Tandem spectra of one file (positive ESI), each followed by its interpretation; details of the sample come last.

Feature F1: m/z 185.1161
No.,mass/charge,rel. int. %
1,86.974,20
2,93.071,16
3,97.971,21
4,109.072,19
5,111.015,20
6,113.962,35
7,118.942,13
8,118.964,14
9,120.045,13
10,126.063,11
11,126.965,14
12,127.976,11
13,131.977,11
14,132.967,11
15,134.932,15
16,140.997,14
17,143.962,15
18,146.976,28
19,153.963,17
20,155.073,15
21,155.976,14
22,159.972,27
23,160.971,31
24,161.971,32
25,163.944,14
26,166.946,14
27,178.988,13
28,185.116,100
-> Formula: undetermined. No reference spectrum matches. Retention time: 9.7 min.

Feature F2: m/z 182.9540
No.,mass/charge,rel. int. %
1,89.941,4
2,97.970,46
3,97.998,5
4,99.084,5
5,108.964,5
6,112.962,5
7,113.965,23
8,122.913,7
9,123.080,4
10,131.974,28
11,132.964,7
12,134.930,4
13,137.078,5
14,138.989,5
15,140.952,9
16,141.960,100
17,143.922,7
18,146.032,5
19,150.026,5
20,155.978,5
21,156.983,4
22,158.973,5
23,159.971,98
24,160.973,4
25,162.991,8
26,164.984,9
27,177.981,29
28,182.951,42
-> Likely inorganic or metal-containing ion. Estimated probability 0.80. Retention time: 9.7 min.

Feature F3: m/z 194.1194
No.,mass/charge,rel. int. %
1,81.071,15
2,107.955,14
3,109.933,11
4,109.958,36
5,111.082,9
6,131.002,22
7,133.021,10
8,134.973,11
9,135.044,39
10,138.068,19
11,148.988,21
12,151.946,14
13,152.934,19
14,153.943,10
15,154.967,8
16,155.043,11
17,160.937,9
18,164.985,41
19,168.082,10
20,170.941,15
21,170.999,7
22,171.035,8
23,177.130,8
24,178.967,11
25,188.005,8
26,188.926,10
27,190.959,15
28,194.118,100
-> Formula: undetermined. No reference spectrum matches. Retention time: 9.8 min.

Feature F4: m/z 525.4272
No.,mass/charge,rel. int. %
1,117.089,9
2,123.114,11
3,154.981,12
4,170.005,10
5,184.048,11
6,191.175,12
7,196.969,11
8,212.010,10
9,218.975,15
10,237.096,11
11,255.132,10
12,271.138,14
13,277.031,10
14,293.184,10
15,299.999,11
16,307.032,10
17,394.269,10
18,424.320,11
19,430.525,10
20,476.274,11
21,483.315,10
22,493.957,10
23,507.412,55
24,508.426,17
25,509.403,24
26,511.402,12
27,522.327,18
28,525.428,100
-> Best ion formula, uncertain: C30H57N2O5+. This scan alone may not settle the call. Retention time: 9.7 min.

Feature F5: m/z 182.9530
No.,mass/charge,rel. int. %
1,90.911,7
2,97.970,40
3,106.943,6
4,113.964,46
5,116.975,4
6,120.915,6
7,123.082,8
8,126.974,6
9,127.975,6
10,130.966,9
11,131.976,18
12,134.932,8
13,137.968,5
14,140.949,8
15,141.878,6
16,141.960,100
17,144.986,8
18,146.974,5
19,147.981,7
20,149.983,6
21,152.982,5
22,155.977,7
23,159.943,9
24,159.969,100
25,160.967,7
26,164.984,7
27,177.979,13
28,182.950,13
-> Likely inorganic or metal-containing ion. Estimated probability 0.80. Retention time: 9.7 min.

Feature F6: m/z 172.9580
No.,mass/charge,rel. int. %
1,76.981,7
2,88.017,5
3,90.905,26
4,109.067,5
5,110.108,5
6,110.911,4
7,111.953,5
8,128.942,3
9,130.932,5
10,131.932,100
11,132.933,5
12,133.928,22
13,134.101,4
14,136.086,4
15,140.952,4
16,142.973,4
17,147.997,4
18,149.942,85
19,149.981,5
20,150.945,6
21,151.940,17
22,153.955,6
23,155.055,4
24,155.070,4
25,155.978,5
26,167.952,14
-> Likely inorganic or metal-containing ion. Estimated probability 0.80. Retention time: 9.8 min.

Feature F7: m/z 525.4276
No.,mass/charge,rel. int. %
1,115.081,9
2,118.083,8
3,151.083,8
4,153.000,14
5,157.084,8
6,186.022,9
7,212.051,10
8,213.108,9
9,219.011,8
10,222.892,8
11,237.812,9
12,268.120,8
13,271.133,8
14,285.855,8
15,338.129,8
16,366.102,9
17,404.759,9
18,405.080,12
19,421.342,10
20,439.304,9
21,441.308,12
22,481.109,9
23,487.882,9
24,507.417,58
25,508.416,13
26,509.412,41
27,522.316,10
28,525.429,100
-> Best ion formula, uncertain: C30H57N2O5+. This scan alone may not settle the call. Retention time: 9.7 min.

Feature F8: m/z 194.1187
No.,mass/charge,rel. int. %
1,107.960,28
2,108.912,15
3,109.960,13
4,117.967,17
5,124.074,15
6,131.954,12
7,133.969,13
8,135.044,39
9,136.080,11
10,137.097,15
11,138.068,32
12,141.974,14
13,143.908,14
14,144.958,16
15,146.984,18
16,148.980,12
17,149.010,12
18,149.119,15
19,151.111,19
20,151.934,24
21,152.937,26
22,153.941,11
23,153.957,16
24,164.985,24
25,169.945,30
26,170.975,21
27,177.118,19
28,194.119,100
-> Best ion formula, uncertain: C11H16NO2+. This scan alone may not settle the call. Some main peaks are unassigned, so the spectrum may be mixed. Retention time: 9.8 min.

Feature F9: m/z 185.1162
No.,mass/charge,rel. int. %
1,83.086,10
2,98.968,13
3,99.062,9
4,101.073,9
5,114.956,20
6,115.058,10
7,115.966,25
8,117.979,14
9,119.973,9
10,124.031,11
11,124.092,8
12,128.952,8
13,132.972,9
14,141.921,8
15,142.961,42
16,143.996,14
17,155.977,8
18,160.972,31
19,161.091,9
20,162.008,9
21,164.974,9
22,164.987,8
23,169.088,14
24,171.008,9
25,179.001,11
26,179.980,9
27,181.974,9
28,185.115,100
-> Formula: undetermined. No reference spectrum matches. Retention time: 9.7 min.

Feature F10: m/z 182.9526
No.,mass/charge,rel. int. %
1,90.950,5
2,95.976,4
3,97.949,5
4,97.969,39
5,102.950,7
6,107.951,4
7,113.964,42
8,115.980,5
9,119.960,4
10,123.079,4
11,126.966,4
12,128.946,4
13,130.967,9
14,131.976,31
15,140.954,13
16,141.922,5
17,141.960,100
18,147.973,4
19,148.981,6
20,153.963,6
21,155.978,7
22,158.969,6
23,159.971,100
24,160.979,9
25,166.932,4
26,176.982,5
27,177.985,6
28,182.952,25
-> Likely inorganic or metal-containing ion. Estimated probability 0.80. Retention time: 9.6 min.

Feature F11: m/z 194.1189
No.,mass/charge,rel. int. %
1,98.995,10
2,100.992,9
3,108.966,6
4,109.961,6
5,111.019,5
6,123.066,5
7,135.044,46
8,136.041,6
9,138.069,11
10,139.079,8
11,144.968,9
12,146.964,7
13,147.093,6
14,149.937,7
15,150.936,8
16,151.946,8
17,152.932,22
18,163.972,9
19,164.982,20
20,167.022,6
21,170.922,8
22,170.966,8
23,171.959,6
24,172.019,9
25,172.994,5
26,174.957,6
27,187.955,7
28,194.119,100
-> Best ion formula, uncertain: C11H16NO2+. This spectrum alone may not be enough to confirm it. Retention time: 9.7 min.

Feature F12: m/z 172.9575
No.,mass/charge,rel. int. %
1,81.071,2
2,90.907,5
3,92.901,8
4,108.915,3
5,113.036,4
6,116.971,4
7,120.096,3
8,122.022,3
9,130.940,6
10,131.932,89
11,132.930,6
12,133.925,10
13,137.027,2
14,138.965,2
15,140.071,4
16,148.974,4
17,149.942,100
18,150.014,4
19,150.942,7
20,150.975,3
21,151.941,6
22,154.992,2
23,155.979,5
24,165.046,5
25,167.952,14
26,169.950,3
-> Likely inorganic or metal-containing ion. Estimated probability 0.80. Retention time: 9.7 min.

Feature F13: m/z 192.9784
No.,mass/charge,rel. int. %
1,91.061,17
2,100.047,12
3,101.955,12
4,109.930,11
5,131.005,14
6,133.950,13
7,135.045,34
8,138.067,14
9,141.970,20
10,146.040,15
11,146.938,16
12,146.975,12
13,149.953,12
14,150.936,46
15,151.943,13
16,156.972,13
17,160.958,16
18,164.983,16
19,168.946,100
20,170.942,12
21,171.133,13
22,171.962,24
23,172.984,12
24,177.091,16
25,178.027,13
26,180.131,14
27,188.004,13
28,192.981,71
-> Likely inorganic or metal-containing ion. Estimated probability 0.65. Retention time: 9.8 min.

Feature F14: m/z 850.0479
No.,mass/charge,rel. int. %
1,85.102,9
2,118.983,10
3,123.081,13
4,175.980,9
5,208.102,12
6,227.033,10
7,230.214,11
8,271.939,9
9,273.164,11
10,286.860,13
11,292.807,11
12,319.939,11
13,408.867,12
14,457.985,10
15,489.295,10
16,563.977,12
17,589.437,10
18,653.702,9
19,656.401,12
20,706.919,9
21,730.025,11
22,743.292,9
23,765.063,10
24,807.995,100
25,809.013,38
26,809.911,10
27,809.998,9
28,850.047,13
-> Formula: undetermined. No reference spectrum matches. Retention time: 9.7 min.

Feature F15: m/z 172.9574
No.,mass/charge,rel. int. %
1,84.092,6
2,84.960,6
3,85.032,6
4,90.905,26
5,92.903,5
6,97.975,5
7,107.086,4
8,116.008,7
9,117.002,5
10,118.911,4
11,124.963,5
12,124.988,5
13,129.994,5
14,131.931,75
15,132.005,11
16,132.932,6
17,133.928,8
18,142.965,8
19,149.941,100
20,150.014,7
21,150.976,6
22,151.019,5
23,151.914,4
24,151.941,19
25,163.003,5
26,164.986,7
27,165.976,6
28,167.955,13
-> Likely inorganic or metal-containing ion. Estimated probability 0.80. Retention time: 9.7 min.

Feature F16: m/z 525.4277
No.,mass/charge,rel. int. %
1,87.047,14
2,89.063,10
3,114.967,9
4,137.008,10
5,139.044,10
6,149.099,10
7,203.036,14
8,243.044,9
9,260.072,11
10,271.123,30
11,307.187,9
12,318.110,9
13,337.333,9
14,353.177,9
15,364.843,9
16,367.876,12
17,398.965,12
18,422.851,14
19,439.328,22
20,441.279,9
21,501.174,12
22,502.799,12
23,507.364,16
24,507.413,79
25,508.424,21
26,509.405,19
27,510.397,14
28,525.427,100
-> Best ion formula, uncertain: C30H57N2O5+. This scan alone may not settle the call. Retention time: 9.6 min.

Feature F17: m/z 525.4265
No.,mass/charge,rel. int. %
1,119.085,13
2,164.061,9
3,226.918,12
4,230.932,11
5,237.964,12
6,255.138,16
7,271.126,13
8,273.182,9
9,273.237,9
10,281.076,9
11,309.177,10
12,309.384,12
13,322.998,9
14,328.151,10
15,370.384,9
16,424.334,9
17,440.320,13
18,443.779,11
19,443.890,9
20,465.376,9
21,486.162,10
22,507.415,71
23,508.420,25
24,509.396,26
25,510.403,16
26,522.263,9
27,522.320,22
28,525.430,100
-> Best ion formula, uncertain: C30H57N2O5+. This scan alone may not settle the call. Retention time: 9.6 min.

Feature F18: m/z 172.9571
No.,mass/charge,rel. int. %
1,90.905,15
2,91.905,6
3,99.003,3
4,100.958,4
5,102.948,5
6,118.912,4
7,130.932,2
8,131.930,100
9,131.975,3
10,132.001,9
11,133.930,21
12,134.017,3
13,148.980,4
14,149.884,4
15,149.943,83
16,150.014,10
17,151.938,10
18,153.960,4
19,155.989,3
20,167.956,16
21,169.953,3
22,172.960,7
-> Likely inorganic or metal-containing ion. Estimated probability 0.80. Retention time: 9.7 min.

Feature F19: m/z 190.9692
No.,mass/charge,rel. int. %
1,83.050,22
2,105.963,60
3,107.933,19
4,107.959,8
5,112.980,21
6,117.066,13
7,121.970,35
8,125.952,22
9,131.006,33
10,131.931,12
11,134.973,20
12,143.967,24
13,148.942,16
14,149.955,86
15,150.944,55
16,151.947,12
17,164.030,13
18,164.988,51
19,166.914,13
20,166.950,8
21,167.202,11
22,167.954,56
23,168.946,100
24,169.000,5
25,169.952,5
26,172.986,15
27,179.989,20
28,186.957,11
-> Likely inorganic or metal-containing ion. Estimated probability 0.65. Retention time: 9.7 min.

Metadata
Acquired on: maXis 4G
Run type: blank
Project: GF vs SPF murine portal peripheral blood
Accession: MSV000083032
